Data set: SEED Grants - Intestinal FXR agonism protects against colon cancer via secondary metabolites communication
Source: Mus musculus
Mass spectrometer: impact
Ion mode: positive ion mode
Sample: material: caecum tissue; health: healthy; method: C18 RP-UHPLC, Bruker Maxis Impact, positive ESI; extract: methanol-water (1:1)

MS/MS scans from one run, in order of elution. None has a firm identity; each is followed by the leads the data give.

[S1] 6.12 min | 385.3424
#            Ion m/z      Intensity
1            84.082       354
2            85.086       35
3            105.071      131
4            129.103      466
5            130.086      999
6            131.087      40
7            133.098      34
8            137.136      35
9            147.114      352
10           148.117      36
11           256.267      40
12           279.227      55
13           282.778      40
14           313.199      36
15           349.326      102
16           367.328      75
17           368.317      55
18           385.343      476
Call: Tentatively Lys-C16:0, CCCCCCCCCCCCCCCC(=O)NC(CCCCN)C(=O)O or a related isomer (C22H44N2O3, [M+H]+).
Chance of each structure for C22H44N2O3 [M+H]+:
- Lys-C16:0, CCCCCCCCCCCCCCCC(=O)NC(CCCCN)C(=O)O, p=0.21
- 2-amino-6-(hexadecanoylamino)hexanoic acid, CCCCCCCCCCCCCCCC(=O)NCCCCC(N)C(=O)O, p=0.10
- other, p=0.69
Fragment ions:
- 84.082 C5H10N+
- 129.103 C6H13N2O+
- 130.086 C6H12NO2+
- 147.114 C6H15N2O2+
- 368.317 C22H42NO3+
- 385.343 C22H45N2O3+ (precursor)

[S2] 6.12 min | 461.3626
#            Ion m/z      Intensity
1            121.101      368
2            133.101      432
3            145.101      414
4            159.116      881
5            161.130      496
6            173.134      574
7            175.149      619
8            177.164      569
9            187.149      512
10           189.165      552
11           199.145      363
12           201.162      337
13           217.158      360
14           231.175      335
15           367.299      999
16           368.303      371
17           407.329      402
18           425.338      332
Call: C29H49O4+; most likely C29H48O4 as [M+H]+. No structure assigned.
Fragment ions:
- 121.101 C9H13+
- 133.101 C10H13+
- 145.101 C11H13+
- 159.116 C12H15+
- 175.149 C13H19+
- 177.164 C13H21+
- 217.158 C15H21O+
- 231.175 C16H23O+
- 367.299 C26H39O+
- 407.329 C29H43O+

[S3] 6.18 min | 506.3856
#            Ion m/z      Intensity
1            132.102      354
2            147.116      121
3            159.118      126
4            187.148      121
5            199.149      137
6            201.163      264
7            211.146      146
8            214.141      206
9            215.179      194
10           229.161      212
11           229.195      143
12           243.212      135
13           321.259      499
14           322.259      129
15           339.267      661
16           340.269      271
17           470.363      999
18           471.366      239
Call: [M+H]+ of C30H51NO5; probably leucinodeoxycholic acid, CC(C)CC(NC(=O)CCC(C)C1CCC2C3CCC4CC(O)CCC4(C)C3CC(O)C12C)C(=O)O or a near isomer.

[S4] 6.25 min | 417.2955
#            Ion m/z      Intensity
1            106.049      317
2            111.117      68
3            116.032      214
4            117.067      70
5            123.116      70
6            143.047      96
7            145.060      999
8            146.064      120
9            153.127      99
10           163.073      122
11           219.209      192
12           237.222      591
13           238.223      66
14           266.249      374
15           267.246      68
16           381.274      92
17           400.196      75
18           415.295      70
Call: C21H41N2O6+; most likely C21H40N2O6 as [M+H]+. No structure assigned. A better scan would help confirm this.
Chance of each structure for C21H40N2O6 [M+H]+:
- CCCCCCCCCCCCCC(O)CC(=O)NCC(=O)NC(CO)C(=O)O (in silico), p=0.12
- CC(C)CCCCCCCCCCC(O)CC(=O)NCC(=O)NC(CO)C(=O)O (in silico), p=0.05
- other, p=0.83
Fragment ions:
- 111.117 C8H15+
- 123.116 C9H15+
- 145.060 C5H9N2O3+
- 153.127 C10H17O+
- 237.222 C16H29O+
- 381.274 C21H37N2O4+

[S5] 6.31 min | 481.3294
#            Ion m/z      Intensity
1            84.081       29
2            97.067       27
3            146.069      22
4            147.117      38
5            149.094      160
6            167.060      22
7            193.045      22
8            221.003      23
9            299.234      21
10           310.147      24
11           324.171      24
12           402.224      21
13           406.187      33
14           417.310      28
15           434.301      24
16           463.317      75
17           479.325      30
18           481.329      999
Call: Small ions: 147.117 C11H15+, 84.081 C5H10N+.

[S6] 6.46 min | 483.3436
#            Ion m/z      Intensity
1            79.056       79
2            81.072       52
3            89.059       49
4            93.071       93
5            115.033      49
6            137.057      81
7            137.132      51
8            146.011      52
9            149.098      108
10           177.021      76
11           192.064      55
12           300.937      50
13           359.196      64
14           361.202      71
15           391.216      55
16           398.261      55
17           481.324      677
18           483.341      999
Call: Small ions: 137.132 C10H17+, 89.059 C4H9O2+.

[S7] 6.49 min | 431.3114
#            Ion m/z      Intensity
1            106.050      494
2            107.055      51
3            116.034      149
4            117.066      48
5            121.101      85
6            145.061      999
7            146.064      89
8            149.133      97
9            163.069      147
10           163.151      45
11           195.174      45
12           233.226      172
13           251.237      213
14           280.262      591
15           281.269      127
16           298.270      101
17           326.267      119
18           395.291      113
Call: Tentatively N-3-hydroxy-13-methyl-hexadecanoyl glycyl-serine, CC(C)CCCCCCCCCCCC(O)CC(=O)NCC(=O)NC(CO)C(=O)O or a related isomer (C22H42N2O6, [M+H]+).
Chance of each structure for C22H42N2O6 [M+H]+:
- N-3-hydroxy-13-methyl-hexadecanoyl glycyl-serine, CC(C)CCCCCCCCCCCC(O)CC(=O)NCC(=O)NC(CO)C(=O)O, p=0.64
- CCCCCCCCCCCCCCC(O)CC(=O)NCC(=O)NC(CO)C(=O)O (in silico), p=0.04
- other, p=0.32
Fragment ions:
- 106.050 C3H8NO3+
- 116.034 C4H6NO3+
- 117.066 C4H9N2O2+
- 121.101 C9H13+
- 145.061 C5H9N2O3+
- 149.133 C11H17+
- 195.174 C13H23O+
- 233.226 C17H29+
- 251.237 C17H31O+
- 280.262 C18H34NO+
- 395.291 C22H39N2O4+

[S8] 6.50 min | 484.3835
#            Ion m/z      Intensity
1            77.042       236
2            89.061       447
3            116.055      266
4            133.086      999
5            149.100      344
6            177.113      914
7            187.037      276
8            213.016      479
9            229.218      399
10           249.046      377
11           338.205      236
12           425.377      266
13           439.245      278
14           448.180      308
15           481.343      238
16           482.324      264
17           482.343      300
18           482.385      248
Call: Tentative composition C24H54NO8+.

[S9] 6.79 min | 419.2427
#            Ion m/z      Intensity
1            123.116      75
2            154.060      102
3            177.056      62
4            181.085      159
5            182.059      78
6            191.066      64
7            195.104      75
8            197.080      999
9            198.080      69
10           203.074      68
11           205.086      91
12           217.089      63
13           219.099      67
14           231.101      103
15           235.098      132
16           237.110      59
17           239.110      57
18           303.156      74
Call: The ion is C24H35O6+. A better scan would help confirm this.

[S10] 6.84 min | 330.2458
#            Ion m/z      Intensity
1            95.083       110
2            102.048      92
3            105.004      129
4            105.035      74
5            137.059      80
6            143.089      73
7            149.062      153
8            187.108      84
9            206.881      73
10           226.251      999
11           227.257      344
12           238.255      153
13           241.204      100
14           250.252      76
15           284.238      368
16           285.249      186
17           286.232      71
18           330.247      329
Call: Tentative composition C18H36NO2S+. A better scan would help confirm this.

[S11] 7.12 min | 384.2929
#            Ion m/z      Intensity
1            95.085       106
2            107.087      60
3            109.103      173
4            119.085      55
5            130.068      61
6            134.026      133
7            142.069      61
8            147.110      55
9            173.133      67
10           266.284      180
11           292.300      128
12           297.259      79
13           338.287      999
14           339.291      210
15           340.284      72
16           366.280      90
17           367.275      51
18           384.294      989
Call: Tentative composition C22H42NO2S+.
Fragment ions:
- 95.085 C7H11+
- 119.085 C9H11+
- 130.068 C6H12NS+
- 134.026 C4H8NO2S+
- 173.133 C13H17+
- 266.284 C18H36N+
- 292.300 C20H38N+
- 297.259 C22H33+
- 338.287 C21H40NS+
- 384.294 C22H42NO2S+ (precursor)

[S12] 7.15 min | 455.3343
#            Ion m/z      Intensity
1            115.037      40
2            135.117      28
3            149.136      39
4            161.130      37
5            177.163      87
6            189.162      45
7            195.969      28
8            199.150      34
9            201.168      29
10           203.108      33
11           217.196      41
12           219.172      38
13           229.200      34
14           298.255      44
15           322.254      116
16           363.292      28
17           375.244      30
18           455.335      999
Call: The ion is C24H48NaO6+. A better scan would help confirm this.

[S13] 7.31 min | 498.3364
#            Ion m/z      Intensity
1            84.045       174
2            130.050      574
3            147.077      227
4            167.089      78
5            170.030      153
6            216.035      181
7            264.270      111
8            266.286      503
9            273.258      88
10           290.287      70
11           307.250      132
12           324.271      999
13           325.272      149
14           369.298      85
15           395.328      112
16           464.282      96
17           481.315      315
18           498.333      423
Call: Small ions: 147.077 C5H11N2O3+, 130.050 C5H8NO3+.

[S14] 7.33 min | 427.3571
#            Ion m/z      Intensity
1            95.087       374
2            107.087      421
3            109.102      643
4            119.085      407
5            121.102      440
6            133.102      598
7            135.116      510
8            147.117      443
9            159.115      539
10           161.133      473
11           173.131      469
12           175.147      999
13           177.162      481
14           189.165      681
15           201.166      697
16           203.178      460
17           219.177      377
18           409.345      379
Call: The ion is C29H47O2+. A better scan would help confirm this.

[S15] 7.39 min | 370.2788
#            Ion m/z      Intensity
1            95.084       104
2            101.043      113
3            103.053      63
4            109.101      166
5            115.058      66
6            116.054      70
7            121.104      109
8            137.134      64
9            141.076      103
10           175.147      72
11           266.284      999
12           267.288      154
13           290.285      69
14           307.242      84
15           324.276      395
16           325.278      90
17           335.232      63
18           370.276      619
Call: C21H40NO2S+; most likely C21H39NO2S as [M+H]+. No structure assigned. Class: Carboxylic acids and derivatives. A better scan would help confirm this.
Chance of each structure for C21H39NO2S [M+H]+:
- CCCCCCCCC=CCCCCCCCC1NC(C(=O)O)CS1 (in silico), p=0.14
- other, p=0.86
Fragment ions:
- 109.101 C8H13+
- 115.058 C6H11S+
- 175.147 C13H19+
- 266.284 C18H36N+
- 290.285 C20H36N+
- 370.276 C21H40NO2S+ (precursor)

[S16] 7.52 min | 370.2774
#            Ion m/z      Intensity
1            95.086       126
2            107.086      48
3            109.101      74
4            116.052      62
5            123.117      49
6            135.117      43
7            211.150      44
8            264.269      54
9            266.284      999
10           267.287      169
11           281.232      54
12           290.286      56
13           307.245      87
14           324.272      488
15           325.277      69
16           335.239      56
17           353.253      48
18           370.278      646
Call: C21H40NO2S+; most likely C21H39NO2S as [M+H]+. No structure assigned. Class: Carboxylic acids and derivatives.
Chance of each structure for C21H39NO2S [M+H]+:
- CCCCCCCCC=CCCCCCCCC1NC(C(=O)O)CS1 (in silico), p=0.20
- CCCCCC=CCC=CCCCCCCCCNC(CS)C(=O)O, p=0.03
- other, p=0.77
Fragment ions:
- 95.086 C7H11+
- 107.086 C8H11+
- 109.101 C8H13+
- 116.052 C5H10NS+
- 123.117 C9H15+
- 135.117 C10H15+
- 264.269 C18H34N+
- 266.284 C18H36N+
- 307.245 C20H35S+
- 324.272 C20H38NS+
- 335.239 C21H35OS+
- 370.278 C21H40NO2S+ (precursor)

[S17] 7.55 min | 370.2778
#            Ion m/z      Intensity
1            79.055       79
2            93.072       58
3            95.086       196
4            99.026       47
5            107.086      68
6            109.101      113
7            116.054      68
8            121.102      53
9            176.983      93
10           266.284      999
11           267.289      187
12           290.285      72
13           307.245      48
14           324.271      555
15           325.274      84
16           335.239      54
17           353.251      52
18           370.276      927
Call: C21H40NO2S+; most likely C21H39NO2S as [M+H]+. No structure assigned. Class: Carboxylic acids and derivatives.
Chance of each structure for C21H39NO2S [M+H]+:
- CCCCCCCCC=CCCCCCCCC1NC(C(=O)O)CS1 (in silico), p=0.20
- CCCCCC=CCC=CCCCCCCCCNC(CS)C(=O)O, p=0.03
- other, p=0.77
Fragment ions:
- 79.055 C6H7+
- 95.086 C7H11+
- 99.026 C5H7S+
- 107.086 C8H11+
- 109.101 C8H13+
- 121.102 C9H13+
- 266.284 C18H36N+
- 290.285 C20H36N+
- 307.245 C20H35S+
- 324.271 C20H38NS+
- 335.239 C21H35OS+
- 353.251 C21H37O2S+
- 370.276 C21H40NO2S+ (precursor)

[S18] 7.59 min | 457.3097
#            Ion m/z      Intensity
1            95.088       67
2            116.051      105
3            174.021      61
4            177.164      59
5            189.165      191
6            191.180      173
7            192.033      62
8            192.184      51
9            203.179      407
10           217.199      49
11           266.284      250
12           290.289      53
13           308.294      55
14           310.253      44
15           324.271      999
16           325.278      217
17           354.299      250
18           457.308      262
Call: Tentative composition C24H45N2O4S+.
Fragment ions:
- 174.021 C6H8NO3S+
- 177.164 C13H21+
- 192.033 C6H10NO4S+
- 203.179 C15H23+
- 217.199 C13H29S+
- 266.284 C18H36N+
- 308.294 C20H38NO+
- 310.253 C22H32N+
- 324.271 C20H38NS+
- 354.299 C21H40NO3+
- 457.308 C24H45N2O4S+ (precursor)

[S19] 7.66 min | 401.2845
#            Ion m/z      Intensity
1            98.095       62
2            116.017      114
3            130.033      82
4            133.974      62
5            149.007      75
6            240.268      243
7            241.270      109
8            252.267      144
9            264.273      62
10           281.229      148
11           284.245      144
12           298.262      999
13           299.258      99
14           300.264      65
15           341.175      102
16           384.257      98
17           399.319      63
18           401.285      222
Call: Tentative composition C21H41N2O3S+. A better scan would help confirm this.
Chance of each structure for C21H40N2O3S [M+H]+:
- CCCCCCCCCCCCCCCC1NC(C(=O)NCC(=O)O)CS1 (in silico), p=0.12
- other, p=0.88
Fragment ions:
- 116.017 C4H6NOS+
- 240.268 C16H34N+
- 281.229 C18H33S+
- 299.258 C18H35O3+
- 384.257 C21H38NO3S+
- 401.285 C21H41N2O3S+ (precursor)

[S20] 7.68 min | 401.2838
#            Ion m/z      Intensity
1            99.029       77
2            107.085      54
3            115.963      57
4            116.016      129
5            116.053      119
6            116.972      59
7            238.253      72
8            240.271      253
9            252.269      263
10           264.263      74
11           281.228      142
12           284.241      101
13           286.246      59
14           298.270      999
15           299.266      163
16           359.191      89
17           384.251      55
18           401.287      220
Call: C21H41N2O3S+; most likely C21H40N2O3S as [M+H]+. No structure assigned. A better scan would help confirm this.
Chance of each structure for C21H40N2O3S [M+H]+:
- CCCCCCCCCCCCCCCC1NC(C(=O)NCC(=O)O)CS1 (in silico), p=0.15
- other, p=0.85
Fragment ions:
- 107.085 C8H11+
- 116.016 C4H6NOS+
- 116.053 C5H10NS+
- 238.253 C16H32N+
- 252.269 C17H34N+
- 284.241 C17H34NS+
- 401.287 C21H41N2O3S+ (precursor)

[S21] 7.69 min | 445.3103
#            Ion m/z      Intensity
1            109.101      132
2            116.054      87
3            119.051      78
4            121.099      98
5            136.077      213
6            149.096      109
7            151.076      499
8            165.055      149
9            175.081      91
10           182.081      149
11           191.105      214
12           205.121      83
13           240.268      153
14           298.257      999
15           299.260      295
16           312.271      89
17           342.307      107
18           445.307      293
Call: C23H45N2O4S+; most likely C23H44N2O4S as [M+H]+. No structure assigned. A better scan would help confirm this.
Chance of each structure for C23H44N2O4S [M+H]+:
- CCCCCCCCCCCCCCCC1NC(C(=O)NC(C(=O)O)C(C)O)CS1 (in silico), p=0.12
- other, p=0.88
Fragment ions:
- 109.101 C8H13+
- 149.096 C10H13O+
- 151.076 C9H11O2+
- 165.055 C9H9O3+
- 182.081 C9H12NO3+
- 240.268 C16H34N+
- 298.257 C18H36NS+
- 312.271 C19H38NS+
- 445.307 C23H45N2O4S+ (precursor)

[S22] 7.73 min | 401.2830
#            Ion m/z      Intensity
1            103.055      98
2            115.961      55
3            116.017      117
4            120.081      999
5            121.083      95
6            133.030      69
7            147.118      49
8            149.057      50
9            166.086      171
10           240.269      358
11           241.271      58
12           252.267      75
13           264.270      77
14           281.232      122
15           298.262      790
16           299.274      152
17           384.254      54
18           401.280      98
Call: C21H41N2O3S+; most likely C21H40N2O3S as [M+H]+. No structure assigned. A better scan would help confirm this.
Chance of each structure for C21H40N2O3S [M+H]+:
- CCCCCCCCCCCCCCCC1NC(C(=O)NCC(=O)O)CS1 (in silico), p=0.15
- other, p=0.85
Fragment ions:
- 103.055 C8H7+
- 116.017 C4H6NOS+
- 120.081 C8H10N+
- 147.118 C11H15+
- 166.086 C9H12NO2+
- 240.269 C16H34N+
- 401.280 C21H41N2O3S+ (precursor)

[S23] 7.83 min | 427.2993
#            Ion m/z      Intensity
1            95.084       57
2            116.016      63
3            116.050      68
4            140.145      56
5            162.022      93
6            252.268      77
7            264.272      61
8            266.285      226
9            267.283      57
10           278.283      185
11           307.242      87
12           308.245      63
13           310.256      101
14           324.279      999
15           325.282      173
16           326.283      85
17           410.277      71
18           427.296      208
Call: Tentative composition C23H43N2O3S+. A better scan would help confirm this.

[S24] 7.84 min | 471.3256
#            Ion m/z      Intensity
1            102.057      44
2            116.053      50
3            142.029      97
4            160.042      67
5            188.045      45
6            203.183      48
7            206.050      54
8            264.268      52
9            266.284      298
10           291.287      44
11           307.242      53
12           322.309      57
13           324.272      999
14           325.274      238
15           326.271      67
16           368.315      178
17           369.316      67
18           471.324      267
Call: Candidate ion formulas, none certain: C25H47N2O4S+, score 0.11.

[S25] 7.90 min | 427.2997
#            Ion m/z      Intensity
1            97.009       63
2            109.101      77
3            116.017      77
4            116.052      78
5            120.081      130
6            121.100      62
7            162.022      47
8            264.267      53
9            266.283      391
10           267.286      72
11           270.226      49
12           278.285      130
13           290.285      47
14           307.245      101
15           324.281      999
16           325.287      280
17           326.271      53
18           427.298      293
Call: C23H43N2O3S+; most likely C23H42N2O3S as [M+H]+. No structure assigned.
